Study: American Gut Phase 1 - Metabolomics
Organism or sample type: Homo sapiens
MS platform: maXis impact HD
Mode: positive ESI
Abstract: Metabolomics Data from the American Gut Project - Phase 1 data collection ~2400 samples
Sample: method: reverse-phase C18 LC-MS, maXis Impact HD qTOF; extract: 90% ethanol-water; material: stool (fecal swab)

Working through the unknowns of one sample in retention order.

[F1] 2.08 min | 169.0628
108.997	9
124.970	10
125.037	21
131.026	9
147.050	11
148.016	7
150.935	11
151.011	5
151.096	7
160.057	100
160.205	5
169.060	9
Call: Tentative composition C4H13N2O3S+. May be an in-source fragment. Much of the strong signal is not assigned to this ion.

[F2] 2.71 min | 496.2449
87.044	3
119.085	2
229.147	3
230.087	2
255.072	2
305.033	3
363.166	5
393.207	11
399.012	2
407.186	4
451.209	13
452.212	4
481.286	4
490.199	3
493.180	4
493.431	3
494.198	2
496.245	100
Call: By mass alone: 119.085 C9H11+, 87.044 C4H7O2+.

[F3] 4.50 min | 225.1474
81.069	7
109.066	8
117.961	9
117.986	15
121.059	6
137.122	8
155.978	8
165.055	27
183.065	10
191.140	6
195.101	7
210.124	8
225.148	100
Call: Tentative composition C13H21O3+. This spectrum alone may not be enough to confirm it.
